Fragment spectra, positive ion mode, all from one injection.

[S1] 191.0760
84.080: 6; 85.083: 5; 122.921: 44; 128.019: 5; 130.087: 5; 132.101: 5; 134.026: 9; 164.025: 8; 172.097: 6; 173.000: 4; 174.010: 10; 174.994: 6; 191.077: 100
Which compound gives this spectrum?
No confident match or formula. Retention time: 0.3 min.

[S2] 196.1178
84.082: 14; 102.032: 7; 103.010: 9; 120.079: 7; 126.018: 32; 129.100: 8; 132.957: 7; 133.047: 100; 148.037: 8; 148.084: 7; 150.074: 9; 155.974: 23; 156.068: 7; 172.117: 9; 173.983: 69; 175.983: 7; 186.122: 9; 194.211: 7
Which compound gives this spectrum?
Tentative composition C7H18NO5+. This scan alone may not settle the call. Much of the strong signal is not assigned to this ion. Retention time: 0.8 min.

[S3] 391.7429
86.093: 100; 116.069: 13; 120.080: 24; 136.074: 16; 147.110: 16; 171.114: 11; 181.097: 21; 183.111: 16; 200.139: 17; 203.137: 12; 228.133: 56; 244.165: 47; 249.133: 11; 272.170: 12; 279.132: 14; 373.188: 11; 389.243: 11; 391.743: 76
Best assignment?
By mass alone: 120.080 C8H10N+, 116.069 C5H10NO2+. Possible markers: 120.080 (phenylalanine immonium). Retention time: 2.3 min.

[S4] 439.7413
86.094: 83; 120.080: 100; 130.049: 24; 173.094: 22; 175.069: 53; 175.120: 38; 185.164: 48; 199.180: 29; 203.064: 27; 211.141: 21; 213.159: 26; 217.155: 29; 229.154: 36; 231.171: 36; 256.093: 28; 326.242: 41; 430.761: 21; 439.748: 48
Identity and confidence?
By mass alone: 130.049 C5H8NO3+, 120.080 C8H10N+. Possible markers: 120.080 (phenylalanine immonium). Retention time: 3.3 min.

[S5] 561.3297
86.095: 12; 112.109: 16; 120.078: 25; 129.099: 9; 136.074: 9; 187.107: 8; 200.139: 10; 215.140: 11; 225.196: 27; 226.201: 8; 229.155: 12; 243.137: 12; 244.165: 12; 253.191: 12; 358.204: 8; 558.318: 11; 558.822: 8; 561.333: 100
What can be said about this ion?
No confident match or formula. Retention time: 3.4 min.

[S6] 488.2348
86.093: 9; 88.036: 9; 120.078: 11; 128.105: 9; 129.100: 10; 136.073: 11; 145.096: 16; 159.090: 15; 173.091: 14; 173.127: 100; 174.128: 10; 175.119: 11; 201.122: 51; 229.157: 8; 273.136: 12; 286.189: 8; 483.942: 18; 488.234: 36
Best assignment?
By mass alone: 159.090 C10H11N2+, 145.096 C6H13N2O2+. Retention time: 3.6 min.

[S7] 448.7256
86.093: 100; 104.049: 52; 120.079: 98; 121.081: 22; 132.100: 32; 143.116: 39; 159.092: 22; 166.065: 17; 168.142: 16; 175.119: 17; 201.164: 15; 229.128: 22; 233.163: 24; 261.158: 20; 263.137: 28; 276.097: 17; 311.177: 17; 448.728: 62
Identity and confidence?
By mass alone: 104.049 C7H6N+. Retention time: 3.7 min.

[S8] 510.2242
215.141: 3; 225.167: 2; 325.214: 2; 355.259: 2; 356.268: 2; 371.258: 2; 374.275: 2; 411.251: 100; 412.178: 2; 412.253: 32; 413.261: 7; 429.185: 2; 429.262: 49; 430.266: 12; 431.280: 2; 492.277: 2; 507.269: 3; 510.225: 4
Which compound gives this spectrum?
Tentative composition C24H38NaO8S+. What was isolated is the M+1 isotope of that ion. Estimated probability 0.59. Retention time: 4.6 min.

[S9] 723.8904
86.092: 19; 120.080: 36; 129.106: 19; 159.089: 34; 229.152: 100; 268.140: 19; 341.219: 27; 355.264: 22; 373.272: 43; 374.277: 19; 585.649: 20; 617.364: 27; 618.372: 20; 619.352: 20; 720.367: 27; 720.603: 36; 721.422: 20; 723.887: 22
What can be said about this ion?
By mass alone: 120.080 C8H10N+. Possible markers: 120.080 (phenylalanine immonium). Retention time: 4.9 min.

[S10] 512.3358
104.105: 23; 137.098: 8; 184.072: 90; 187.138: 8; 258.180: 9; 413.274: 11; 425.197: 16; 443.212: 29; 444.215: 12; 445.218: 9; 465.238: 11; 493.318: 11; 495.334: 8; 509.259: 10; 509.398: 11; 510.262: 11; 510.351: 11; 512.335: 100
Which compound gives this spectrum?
Tentative composition C24H51NO8P+. Retention time: 5.9 min.

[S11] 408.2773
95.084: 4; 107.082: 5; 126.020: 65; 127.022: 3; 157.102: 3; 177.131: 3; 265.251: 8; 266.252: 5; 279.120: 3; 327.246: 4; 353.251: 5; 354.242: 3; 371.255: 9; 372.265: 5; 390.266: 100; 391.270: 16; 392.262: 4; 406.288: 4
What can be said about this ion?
Ion C20H42NO5S+, likely [M+H]+ of C20H41NO5S; structure open. Estimated probability 0.77. Retention time: 6.7 min.
Structure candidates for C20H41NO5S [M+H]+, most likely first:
  CCCCCCCCCCCCCCCC(O)CC(=O)NCCS(=O)(=O)O (in silico) 0.15
  none of these 0.85
Fragment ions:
  265.251 = C18H33O+
  390.266 = C20H40NO4S+ loss of H2O

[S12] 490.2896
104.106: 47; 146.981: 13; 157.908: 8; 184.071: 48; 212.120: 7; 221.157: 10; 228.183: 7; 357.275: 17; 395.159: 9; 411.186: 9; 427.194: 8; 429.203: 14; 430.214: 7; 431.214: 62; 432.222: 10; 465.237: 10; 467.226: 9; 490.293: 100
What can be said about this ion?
Losses from the precursor: C3H9N to 431.214. By mass alone: 104.106 C5H14NO+. Possible markers: 104.106 (choline). Retention time: 6.8 min.

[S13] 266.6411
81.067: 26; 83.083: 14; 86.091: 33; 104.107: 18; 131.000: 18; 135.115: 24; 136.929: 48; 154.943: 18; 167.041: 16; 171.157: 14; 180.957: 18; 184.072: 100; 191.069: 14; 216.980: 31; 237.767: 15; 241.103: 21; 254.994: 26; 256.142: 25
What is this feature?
Not annotated. Retention time: 7.0 min.

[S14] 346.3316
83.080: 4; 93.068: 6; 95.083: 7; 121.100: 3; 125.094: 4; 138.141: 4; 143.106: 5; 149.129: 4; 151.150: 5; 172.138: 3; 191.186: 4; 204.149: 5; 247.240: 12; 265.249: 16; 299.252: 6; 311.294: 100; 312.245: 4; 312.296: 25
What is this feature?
Tentative composition C20H44NO3+. This ion alone may not settle the call. Estimated probability 0.68. Retention time: 10.5 min.
Fragment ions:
  143.106 = C8H15O2+
  247.240 = C18H31+ loss of C2H13NO3
  311.294 = C20H39O2+ loss of H2O + NH3

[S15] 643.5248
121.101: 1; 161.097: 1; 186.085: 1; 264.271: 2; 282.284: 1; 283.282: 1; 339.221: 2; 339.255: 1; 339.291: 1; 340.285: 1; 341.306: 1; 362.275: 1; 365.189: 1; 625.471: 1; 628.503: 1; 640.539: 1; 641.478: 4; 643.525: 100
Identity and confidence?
By mass alone: 121.101 C9H13+. Retention time: 10.6 min.

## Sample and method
Organism: Mus musculus
MS platform: maXis
Treatment: high-fat diet
Extract: ethanol-water (9:1)
Method: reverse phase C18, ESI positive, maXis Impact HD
Health: NASH, HCC, no IgA
Genotype: Iga knockout
Strain: C57Bl/6
Antibiotics: none
Material: feces
Time: 11 months
Project: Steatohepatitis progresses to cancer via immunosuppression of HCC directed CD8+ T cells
